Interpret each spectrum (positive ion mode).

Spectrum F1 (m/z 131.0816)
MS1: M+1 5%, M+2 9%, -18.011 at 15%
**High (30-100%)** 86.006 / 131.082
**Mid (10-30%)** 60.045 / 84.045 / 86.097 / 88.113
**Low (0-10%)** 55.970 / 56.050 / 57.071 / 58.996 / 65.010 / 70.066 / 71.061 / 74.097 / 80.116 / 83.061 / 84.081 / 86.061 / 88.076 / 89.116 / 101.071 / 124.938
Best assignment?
Ion formula probably C5H11N2O2+. May be an in-source fragment. Retention 10.8 min. CE 35.

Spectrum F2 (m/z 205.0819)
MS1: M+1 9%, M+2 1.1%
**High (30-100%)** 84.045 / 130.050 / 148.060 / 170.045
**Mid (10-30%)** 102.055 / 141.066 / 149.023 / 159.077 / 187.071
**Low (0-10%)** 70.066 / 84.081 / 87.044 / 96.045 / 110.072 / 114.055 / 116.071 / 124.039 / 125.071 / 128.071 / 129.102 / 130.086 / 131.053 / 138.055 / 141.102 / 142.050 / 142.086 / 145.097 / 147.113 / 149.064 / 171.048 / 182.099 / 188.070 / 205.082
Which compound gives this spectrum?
Likely glycyl-glutamate, NCC(=O)NC(CCC(=O)O)C(=O)O or a close isomer (C7H12N2O5, [M+H]+). Likely class: Carboxylic acids and derivatives. Retention 10.8 min. CE 35.
Candidates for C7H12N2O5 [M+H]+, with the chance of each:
0.74 glycyl-glutamate, NCC(=O)NC(CCC(=O)O)C(=O)O
0.26 other
Peaks:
205.082 C7H13N2O5+ precursor
187.071 C7H11N2O4+ (loss of H2O)
170.045 C7H8NO4+ (loss of H2O + NH3)
159.077 C6H11N2O3+ (loss of CH2O2)
148.060 C5H10NO4+ (loss of C2H3NO)
141.066 C6H9N2O2+ (loss of CH2O2 + H2O)
130.050 C5H8NO3+ (loss of C2H5NO2)
124.039 C6H6NO2+ (loss of CH7NO3)
102.055 C4H8NO2+
84.081 C5H10N+
84.045 C4H6NO+

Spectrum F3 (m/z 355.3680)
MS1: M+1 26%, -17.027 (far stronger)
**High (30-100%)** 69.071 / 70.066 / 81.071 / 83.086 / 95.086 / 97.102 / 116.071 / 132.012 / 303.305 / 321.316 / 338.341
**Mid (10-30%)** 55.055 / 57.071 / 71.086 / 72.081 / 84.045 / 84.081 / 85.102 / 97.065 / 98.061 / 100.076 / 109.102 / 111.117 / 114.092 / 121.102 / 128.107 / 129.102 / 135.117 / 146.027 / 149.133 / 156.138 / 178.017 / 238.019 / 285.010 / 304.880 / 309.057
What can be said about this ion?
Tentatively the lipid FA 22:1 amide (C22H43NO, [M+NH4]+). Retention 10.8 min. CE 35.
Peaks:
338.341 C22H44NO+ (loss of NH3)
156.138 C9H18NO+
149.133 C11H17+
135.117 C10H15+
129.102 C6H13N2O+
128.107 C7H14NO+
121.102 C9H13+
114.092 C6H12NO+
111.117 C8H15+
109.102 C8H13+
100.076 C5H10NO+
98.061 C5H8NO+
97.102 C7H13+
97.065 C6H9O+
95.086 C7H11+
85.102 C6H13+
84.081 C5H10N+
84.045 C4H6NO+
83.086 C6H11+
81.071 C6H9+
72.081 C4H10N+
71.086 C5H11+
70.066 C4H8N+
69.071 C5H9+
57.071 C4H9+
55.055 C4H7+

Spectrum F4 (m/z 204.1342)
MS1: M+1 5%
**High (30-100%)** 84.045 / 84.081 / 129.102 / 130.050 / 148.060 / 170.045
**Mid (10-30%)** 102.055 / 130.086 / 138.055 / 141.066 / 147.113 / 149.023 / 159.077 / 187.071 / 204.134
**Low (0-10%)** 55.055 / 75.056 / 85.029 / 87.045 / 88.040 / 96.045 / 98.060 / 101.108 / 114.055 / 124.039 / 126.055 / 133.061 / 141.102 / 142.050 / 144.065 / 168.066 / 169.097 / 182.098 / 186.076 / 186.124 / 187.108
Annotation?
C8H18N3O3+; most likely C8H17N3O3 as [M+H]+. No structure assigned. Likely class: Carboxylic acids and derivatives. Retention 10.8 min. CE 35.
Candidates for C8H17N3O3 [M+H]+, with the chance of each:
0.32 GK dipeptide, NCCCCC(NC(=O)CN)C(=O)O
0.68 other
Peaks:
204.134 C8H18N3O3+ precursor
187.108 C8H15N2O3+ (loss of NH3)
186.124 C8H16N3O2+ (loss of H2O)
159.077 C6H11N2O3+ (loss of C2H7N)
147.113 C6H15N2O2+ (loss of C2H3NO)
144.065 C6H10NO3+ (loss of C2H8N2)
141.102 C7H13N2O+ (loss of CH5NO2)
141.066 C6H9N2O2+ (loss of C2H9NO)
130.086 C6H12NO2+ (loss of C2H6N2O)
130.050 C5H8NO3+ (loss of C3H10N2)
129.102 C6H13N2O+ (loss of C2H5NO2)
126.055 C6H8NO2+ (loss of C2H10N2O)
102.055 C4H8NO2+
96.045 C5H6NO+
84.081 C5H10N+
84.045 C4H6NO+

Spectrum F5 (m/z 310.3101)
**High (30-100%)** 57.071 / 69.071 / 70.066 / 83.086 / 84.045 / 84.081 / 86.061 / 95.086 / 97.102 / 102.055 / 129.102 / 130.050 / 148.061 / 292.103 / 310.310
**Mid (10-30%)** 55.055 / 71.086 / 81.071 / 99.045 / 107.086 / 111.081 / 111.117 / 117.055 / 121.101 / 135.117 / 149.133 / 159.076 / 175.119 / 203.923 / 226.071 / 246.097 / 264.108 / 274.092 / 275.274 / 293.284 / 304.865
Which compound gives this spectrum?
Tentatively the lipid FA 20:1 amide (C20H39NO, [M+H]+). The spectrum may be mixed. Retention 10.8 min. CE 35.
Peaks:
310.310 C20H40NO+ precursor
293.284 C20H37O+ (loss of NH3)
275.274 C20H35+ (loss of H2O + NH3)
149.133 C11H17+
135.117 C10H15+
121.101 C9H13+
111.117 C8H15+
111.081 C7H11O+
107.086 C8H11+
97.102 C7H13+
95.086 C7H11+
86.061 C4H8NO+
84.081 C5H10N+
84.045 C4H6NO+
83.086 C6H11+
81.071 C6H9+
71.086 C5H11+
70.066 C4H8N+
69.071 C5H9+
57.071 C4H9+
55.055 C4H7+

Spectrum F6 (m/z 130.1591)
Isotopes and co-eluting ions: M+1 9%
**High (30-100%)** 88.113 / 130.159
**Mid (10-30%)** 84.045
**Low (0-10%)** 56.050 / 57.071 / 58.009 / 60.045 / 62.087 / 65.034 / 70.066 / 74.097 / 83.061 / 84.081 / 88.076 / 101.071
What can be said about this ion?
Ion formula C8H20N+; adduct and structure open. Retention 10.8 min. CE 35.

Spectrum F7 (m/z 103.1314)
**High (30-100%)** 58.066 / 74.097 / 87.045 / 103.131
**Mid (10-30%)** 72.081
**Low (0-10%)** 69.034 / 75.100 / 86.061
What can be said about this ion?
No confident match or formula. Retention 10.8 min. CE 35.

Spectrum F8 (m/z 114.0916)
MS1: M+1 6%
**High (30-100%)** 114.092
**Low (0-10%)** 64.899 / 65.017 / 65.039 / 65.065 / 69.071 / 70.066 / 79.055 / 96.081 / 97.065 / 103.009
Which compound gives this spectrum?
C6H12NO+; most likely C6H11NO as [M+H]+. No structure assigned. Retention 10.8 min. CE 35.
Candidates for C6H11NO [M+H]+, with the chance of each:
0.42 Caprolactam, OC1=NCCCCC1
0.58 other
Peaks:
114.092 C6H12NO+ precursor
97.065 C6H9O+ (loss of NH3)
96.081 C6H10N+ (loss of H2O)
79.055 C6H7+ (loss of H2O + NH3)
70.066 C4H8N+ (loss of C2H4O)
69.071 C5H9+ (loss of CH3NO)
65.039 C5H5+ (loss of CH7NO)

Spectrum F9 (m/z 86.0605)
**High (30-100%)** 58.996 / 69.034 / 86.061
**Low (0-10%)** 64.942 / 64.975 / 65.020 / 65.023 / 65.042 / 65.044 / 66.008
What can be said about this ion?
Ion formula probably C4H8NO+. Retention 10.8 min. CE 35.

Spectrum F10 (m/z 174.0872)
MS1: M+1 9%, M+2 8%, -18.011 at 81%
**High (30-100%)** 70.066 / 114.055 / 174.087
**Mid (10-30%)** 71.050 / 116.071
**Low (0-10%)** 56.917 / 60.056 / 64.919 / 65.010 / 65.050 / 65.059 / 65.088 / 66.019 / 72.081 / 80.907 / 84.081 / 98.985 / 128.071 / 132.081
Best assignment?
[M+H]+ of C6H11N3O3; a weak lead is 2-oxoarginine, N=C(N)NCCCC(=O)C(=O)O or something close to it. Retention 10.8 min. CE 35.
Candidates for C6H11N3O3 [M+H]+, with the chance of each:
0.39 2-oxoarginine, N=C(N)NCCCC(=O)C(=O)O
0.61 other
Peaks:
174.087 C6H12N3O3+ precursor
116.071 C5H10NO2+ (loss of CH2N2O)
114.055 C5H8NO2+ (loss of CH4N2O)
84.081 C5H10N+ (loss of CH2N2O3)
72.081 C4H10N+
71.050 C4H7O+
70.066 C4H8N+

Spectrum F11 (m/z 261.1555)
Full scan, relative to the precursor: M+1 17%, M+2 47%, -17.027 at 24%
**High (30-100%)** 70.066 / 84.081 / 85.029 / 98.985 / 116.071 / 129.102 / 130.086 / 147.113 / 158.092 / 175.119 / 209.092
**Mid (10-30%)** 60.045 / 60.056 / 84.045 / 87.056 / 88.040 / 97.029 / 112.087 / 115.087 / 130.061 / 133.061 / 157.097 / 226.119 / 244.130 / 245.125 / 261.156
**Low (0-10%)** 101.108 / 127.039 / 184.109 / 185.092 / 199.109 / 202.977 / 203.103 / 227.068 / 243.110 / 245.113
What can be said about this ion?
C10H21N4O4+; most likely C10H20N4O4 as [M+H]+. No structure assigned. Likely class: Carboxylic acids and derivatives. Retention 10.8 min. CE 35.
Candidates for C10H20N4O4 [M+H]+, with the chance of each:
0.18 Asparaginyl-Lysine, NCCCCC(NC(=O)C(N)CC(N)=O)C(=O)O
0.82 other
Peaks:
261.156 C10H21N4O4+ precursor
245.125 C9H17N4O4+ (loss of CH4)
244.130 C10H18N3O4+ (loss of NH3)
226.119 C10H16N3O3+ (loss of H2O + NH3)
203.103 C8H15N2O4+ (loss of C2H6N2)
199.109 C9H15N2O3+ (loss of CH6N2O)
185.092 C8H13N2O3+ (loss of C2H8N2O)
184.109 C8H14N3O2+ (loss of C2H7NO2)
175.119 C6H15N4O2+ (loss of C4H6O2)
158.092 C6H12N3O2+
157.097 C7H13N2O2+
147.113 C6H15N2O2+
133.061 C4H9N2O3+
130.086 C6H12NO2+
130.061 C4H8N3O2+
129.102 C6H13N2O+
127.039 C6H7O3+
116.071 C5H10NO2+
115.087 C5H11N2O+
112.087 C5H10N3+
101.108 C5H13N2+
97.029 C5H5O2+
88.040 C3H6NO2+
87.056 C3H7N2O+
85.029 C4H5O2+
84.081 C5H10N+
84.045 C4H6NO+
70.066 C4H8N+
60.045 C2H6NO+

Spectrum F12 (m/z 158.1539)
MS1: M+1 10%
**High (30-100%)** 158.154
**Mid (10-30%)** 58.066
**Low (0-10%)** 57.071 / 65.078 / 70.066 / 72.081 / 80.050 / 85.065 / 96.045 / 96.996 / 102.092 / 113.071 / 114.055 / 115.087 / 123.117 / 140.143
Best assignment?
Likely 2,2,6,6-Tetramethyl-4-piperidinol, CC1(C)CC(O)CC(C)(C)N1 (C9H19NO, [M+H]+). Retention 10.8 min. CE 35.
Candidates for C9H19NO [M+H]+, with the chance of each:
0.73 2,2,6,6-Tetramethyl-4-piperidinol, CC1(C)CC(O)CC(C)(C)N1
0.27 other
Peaks:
158.154 C9H20NO+ precursor
123.117 C9H15+ (loss of H2O + NH3)
102.092 C5H12NO+ (loss of C4H8)
85.065 C5H9O+ (loss of C4H11N)
72.081 C4H10N+ (loss of C5H10O)
70.066 C4H8N+ (loss of C5H12O)
58.066 C3H8N+
57.071 C4H9+

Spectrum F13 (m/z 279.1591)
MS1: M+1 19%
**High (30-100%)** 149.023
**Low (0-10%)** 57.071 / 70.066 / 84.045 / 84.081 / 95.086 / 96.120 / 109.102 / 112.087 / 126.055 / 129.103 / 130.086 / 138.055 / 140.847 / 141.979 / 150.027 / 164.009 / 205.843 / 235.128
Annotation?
[M+H]+ of C16H22O4; a weak lead is Dibutyl phthalate, CCCCOC(=O)c1ccccc1C(=O)OCCCC or something close to it. Likely class: Benzene and substituted derivatives. This scan alone may not settle the call. Retention 10.9 min. CE 35.
Candidates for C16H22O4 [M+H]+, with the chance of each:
0.53 Dibutyl phthalate, CCCCOC(=O)c1ccccc1C(=O)OCCCC
0.10 Diisobutyl phthalate, CC(C)COC(=O)c1ccccc1C(=O)OCC(C)C
0.04 MEHP, CCCCC(CC)COC(=O)c1ccccc1C(=O)O
0.04 Octyl hydrogen phthalate, CCCCCCCCOC(=O)c1ccccc1C(=O)O
0.03 Butyl isobutyl phthalate, CCCCOC(=O)c1ccccc1C(=O)OCC(C)C
0.26 other
Peaks:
149.023 C8H5O3+
57.071 C4H9+

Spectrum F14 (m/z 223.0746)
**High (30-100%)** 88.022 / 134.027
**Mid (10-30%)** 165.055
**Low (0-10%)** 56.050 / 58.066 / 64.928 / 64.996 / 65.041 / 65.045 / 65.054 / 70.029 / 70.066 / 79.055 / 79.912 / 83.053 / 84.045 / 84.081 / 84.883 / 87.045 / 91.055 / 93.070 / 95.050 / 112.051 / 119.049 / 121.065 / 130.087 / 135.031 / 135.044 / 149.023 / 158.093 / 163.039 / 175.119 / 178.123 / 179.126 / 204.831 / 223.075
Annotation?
Likely Cystathionine, NC(CCSCC(N)C(=O)O)C(=O)O (C7H14N2O4S, [M+H]+). Likely class: Carboxylic acids and derivatives. Retention 10.9 min. CE 35.
Candidates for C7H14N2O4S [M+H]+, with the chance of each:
0.80 Cystathionine, NC(CCSCC(N)C(=O)O)C(=O)O
0.20 other
Peaks:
223.075 C7H15N2O4S+ precursor
134.027 C4H8NO2S+ (loss of C3H7NO2)
93.070 C7H9+
88.022 C3H6NS+
79.055 C6H7+
70.066 C4H8N+
58.066 C3H8N+

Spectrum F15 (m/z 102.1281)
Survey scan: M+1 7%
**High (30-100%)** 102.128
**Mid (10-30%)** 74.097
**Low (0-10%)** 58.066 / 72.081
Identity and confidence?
[M+H]+ of C6H15N; best candidate, uncertain: Triethylamine, CCN(CC)CC. Likely class: Organonitrogen compounds. Retention 10.9 min. CE 35.
Candidates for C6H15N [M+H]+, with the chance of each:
0.55 Triethylamine, CCN(CC)CC
0.45 other
Peaks:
102.128 C6H16N+ precursor
74.097 C4H12N+ (loss of C2H4)
72.081 C4H10N+ (loss of C2H6)
58.066 C3H8N+ (loss of C3H8)

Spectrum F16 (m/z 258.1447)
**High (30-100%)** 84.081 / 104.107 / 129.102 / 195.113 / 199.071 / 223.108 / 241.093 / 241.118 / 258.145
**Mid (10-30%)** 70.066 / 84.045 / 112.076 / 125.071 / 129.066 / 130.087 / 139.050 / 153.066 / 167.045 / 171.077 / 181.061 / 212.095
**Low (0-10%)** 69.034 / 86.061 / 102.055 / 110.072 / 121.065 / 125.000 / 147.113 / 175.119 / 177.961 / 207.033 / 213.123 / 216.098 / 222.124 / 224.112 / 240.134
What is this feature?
Ion formula probably C11H20N3O4+. This spectrum alone may not be enough to confirm it. The spectrum may be mixed. Retention 10.9 min. CE 35.
Peaks:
258.145 C11H20N3O4+ precursor
241.118 C11H17N2O4+ (loss of NH3)
223.108 C11H15N2O3+ (loss of H2O + NH3)
222.124 C11H16N3O2+ (loss of 2 H2O)
216.098 C8H14N3O4+ (loss of C3H6)
213.123 C10H17N2O3+ (loss of CH3NO)
199.071 C8H11N2O4+ (loss of C3H9N)
195.113 C10H15N2O2+ (loss of CH5NO2)
181.061 C8H9N2O3+ (loss of C3H11NO)
171.077 C7H11N2O3+ (loss of C4H9NO)
153.066 C7H9N2O2+
147.113 C6H15N2O2+
139.050 C6H7N2O2+
130.087 C6H12NO2+
129.102 C6H13N2O+
129.066 C5H9N2O2+
125.071 C6H9N2O+
121.065 C8H9O+
112.076 C6H10NO+
110.072 C5H8N3+
104.107 C5H14NO+
102.055 C4H8NO2+
86.061 C4H8NO+
84.081 C5H10N+
84.045 C4H6NO+
70.066 C4H8N+
69.034 C4H5O+

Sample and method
Sample origin: Bacteroides thetaiotaomicron
MS platform: Thermo Q-Exactive HF
Treatment: 13C-labelled inulin tracer
Material: microbial cells
Strain: ATCC 29148
Time: 24 h
Method: HILIC-HRMS
Data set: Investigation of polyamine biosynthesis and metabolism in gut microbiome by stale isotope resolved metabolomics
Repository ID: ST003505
